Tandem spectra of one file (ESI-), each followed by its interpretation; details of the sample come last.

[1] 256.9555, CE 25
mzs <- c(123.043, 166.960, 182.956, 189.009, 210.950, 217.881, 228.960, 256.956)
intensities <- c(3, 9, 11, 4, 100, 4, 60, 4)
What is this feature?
Reads as inorganic or metal-containing ion. Retention time: 8.0 min.

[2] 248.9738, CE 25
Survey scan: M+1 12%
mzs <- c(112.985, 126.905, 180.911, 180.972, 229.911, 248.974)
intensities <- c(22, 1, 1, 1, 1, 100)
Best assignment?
Reads as inorganic or metal-containing ion. A better scan would help confirm this. Retention time: 8.0 min.

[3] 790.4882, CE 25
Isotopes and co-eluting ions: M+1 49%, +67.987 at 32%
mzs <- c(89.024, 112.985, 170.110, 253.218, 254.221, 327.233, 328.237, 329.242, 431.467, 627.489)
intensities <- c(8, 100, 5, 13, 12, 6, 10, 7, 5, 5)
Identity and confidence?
The ion is C38H74NNaO12P-. Another ion of the same compound would help confirm this. Retention time: 8.0 min.

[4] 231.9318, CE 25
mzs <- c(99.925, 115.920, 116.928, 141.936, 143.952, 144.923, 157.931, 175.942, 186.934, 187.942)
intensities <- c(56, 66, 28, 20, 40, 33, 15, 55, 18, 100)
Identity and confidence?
Reads as inorganic or metal-containing ion. Retention time: 8.1 min.

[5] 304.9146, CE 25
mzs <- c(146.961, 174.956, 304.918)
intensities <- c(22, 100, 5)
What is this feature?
Reads as inorganic or metal-containing ion. Retention time: 8.1 min.

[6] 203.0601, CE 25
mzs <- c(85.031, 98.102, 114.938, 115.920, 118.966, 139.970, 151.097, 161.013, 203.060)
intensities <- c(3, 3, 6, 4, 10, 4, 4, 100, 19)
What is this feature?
Mass differences fit C3H6 to 161.013. Tentative formulas, best first: C8H12ClN2O2- 0.19. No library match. Retention time: 8.1 min.

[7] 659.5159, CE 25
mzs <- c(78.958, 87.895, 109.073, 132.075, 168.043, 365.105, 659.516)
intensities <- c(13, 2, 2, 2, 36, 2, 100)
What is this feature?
C36H72N2O6P-; most likely C36H73N2O6P as [M-H]-. No structure assigned. Retention time: 8.1 min.
Peak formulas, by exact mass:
  659.516 C36H72N2O6P- precursor
  168.043 C4H11NO4P-
Ranked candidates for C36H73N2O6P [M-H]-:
  0.11 CCCC(C)(C)CC(C)(C)CCC=CC(O)C(C)(COP(=O)(O)OCCN(C)C)NC(=O)CCCC(C)(C)CC(C)(C)CCC
  0.89 other

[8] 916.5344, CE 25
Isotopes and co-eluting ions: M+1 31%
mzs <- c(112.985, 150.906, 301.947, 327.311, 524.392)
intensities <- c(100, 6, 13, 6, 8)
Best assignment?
Best ion formula, uncertain: C48H80NNaO12P-. Another ion of the same compound would help confirm this. Retention time: 8.1 min.

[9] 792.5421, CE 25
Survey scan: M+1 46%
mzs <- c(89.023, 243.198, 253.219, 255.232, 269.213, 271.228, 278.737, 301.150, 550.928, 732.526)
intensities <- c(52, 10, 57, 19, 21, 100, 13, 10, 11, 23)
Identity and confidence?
C41H79NO11P-; most likely C40H78NO9P as [M+HCOO]-. No structure assigned. Retention time: 8.1 min.
Peak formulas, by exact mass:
  271.228 C16H31O3-
  269.213 C16H29O3-
  253.219 C16H29O2-
  243.198 C14H27O3-

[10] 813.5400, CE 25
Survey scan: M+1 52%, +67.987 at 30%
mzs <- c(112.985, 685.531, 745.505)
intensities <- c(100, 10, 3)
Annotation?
The ion is C41H79N2NaO10P-. Another ion of the same compound would help confirm this. Retention time: 8.1 min.

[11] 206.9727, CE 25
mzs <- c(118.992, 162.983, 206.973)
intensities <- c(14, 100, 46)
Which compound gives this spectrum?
Reads as inorganic or metal-containing ion. A better scan would help confirm this. Retention time: 8.1 min.

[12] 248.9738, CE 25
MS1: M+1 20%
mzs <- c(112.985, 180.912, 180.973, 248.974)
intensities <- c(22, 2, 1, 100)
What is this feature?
Reads as inorganic or metal-containing ion. A better scan would help confirm this. Retention time: 8.1 min.

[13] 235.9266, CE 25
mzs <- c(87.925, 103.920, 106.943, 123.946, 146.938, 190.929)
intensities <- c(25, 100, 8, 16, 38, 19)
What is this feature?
Reads as inorganic or metal-containing ion. Retention time: 8.2 min.

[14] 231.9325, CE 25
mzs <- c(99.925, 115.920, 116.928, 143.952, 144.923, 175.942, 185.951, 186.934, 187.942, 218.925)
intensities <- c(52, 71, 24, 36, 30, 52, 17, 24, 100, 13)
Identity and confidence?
Reads as inorganic or metal-containing ion. Retention time: 8.2 min.

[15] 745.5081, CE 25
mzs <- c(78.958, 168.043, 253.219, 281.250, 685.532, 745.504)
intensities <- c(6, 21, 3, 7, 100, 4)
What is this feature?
Best ion formula, uncertain: C40H74O10P-. A better scan would help confirm this. The spectrum may be mixed. Retention time: 8.2 min.

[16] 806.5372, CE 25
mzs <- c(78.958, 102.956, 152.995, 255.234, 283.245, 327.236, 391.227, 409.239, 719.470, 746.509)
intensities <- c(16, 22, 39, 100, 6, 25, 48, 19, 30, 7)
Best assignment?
Best ion formula, uncertain: C45H77NO9P-. Another ion of the same compound would help confirm this. The spectrum may be mixed. Retention time: 8.2 min.
Peak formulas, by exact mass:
  719.470 C41H68O8P-
  409.239 C26H33O4-
  391.227 C19H36O6P-
  255.234 C16H31O2-
  152.995 C3H6O5P-

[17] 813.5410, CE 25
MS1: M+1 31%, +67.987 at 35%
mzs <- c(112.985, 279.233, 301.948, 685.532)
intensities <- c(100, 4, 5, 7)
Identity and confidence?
Best ion formula, uncertain: C41H79N2NaO10P-. Another ion of the same compound would help confirm this. Retention time: 8.2 min.

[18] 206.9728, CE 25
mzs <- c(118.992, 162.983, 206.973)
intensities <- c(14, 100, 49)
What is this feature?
Reads as inorganic or metal-containing ion. Retention time: 8.3 min.

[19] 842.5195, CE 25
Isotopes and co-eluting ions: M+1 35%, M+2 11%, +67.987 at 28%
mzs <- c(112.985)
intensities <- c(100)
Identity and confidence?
The ion is C42H78NNaO12P-. Another ion of the same compound would help confirm this. Retention time: 8.3 min.

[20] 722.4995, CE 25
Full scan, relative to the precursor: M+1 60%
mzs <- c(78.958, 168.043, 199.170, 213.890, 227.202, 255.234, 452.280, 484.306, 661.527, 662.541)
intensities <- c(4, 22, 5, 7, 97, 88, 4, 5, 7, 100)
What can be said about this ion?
Best ion formula, uncertain: C37H73NO10P-. Likely class: Glycerophospholipids. Retention time: 8.3 min.
Peak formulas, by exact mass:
  484.306 C22H47NO8P-
  452.280 C21H43NO7P-
  255.234 C16H31O2-
  227.202 C14H27O2-
  199.170 C12H23O2-
  168.043 C4H11NO4P-
  78.958 O3P-

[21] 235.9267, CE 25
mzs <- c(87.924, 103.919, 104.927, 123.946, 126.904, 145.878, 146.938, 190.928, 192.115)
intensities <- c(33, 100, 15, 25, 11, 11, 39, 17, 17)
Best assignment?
Reads as inorganic or metal-containing ion. Retention time: 8.3 min.

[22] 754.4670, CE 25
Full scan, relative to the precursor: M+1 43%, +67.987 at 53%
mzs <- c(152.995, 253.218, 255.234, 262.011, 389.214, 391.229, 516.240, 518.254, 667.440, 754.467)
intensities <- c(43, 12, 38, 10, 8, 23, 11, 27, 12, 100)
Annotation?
Tentatively the lipid PS 32:1 (C38H72NO10P, [M+Na-2H]-). Another ion of the same compound would help confirm this. Retention time: 8.3 min.
Peak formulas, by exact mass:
  754.467 C38H70NNaO10P- precursor
  518.254 C24H41NO9P-
  391.229 C26H31O3-
  389.214 C26H29O3-
  262.011 C6H10NNaO7P-
  255.234 C16H31O2-
  253.218 C16H29O2-

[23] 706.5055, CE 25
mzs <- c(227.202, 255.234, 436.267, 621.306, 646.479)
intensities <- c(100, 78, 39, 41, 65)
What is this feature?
Best ion formula, uncertain: C37H73NO9P-. Retention time: 8.3 min.
Peak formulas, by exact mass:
  255.234 C16H31O2-
  227.202 C14H27O2-

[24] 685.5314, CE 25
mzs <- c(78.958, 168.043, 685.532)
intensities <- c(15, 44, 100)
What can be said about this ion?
C38H74N2O6P-; most likely C38H75N2O6P as [M-H]-. No structure assigned. Retention time: 8.4 min.
Peak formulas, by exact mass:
  685.532 C38H74N2O6P- precursor
  168.043 C4H11NO4P-

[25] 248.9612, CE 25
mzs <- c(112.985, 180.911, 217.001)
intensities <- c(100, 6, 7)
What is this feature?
The ion is C10H2O6P-. Possibly formed in the source. The spectrum may be mixed. Retention time: 8.4 min.

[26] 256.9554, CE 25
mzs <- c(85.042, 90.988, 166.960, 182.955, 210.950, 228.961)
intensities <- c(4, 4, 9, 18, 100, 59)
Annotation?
Reads as inorganic or metal-containing ion. Retention time: 8.4 min.

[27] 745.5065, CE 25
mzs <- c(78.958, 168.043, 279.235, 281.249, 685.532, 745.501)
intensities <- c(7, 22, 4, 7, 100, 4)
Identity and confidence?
The ion is C40H74O10P-. A better scan would help confirm this. The spectrum may be mixed. Retention time: 8.4 min.

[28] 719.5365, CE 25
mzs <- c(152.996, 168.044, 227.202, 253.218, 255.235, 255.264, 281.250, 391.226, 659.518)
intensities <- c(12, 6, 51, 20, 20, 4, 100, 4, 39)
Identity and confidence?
Best ion formula, uncertain: C38H76N2O8P-. The spectrum may be mixed. Retention time: 8.4 min.
Peak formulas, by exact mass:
  281.250 C18H33O2-
  253.218 C16H29O2-
  227.202 C14H27O2-
  168.044 C4H11NO4P-

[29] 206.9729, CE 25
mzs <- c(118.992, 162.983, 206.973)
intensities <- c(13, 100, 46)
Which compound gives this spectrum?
Reads as inorganic or metal-containing ion. Retention time: 8.4 min.

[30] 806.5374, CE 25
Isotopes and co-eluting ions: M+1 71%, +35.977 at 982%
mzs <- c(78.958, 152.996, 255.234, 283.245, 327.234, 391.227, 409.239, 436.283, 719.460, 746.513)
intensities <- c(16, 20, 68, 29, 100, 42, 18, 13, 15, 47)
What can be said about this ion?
Best ion formula, uncertain: C45H77NO9P-. Another ion of the same compound would help confirm this. Retention time: 8.4 min.
Peak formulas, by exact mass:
  436.283 C25H40O6-•
  409.239 C26H33O4-
  391.227 C19H36O6P-
  327.234 C22H31O2-
  283.245 C21H31-
  255.234 C16H31O2-
  152.996 C3H6O5P-

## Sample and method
Species: Homo sapiens
Instrument: ABI Sciex 6600 TripleTOF
Preparation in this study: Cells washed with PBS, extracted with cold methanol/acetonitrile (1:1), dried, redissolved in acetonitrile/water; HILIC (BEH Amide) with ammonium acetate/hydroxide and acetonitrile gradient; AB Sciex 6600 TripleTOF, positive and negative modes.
Sample: strain: PLC/PRF/5 (PLC) hepatocellular carcinoma cell line; genotype: circLARP2 knockout; material: Cultured cells; chromatography: HILIC; ACQUITY UPLC BEH Amide (100 x 2.1mm,1.7um)
Study: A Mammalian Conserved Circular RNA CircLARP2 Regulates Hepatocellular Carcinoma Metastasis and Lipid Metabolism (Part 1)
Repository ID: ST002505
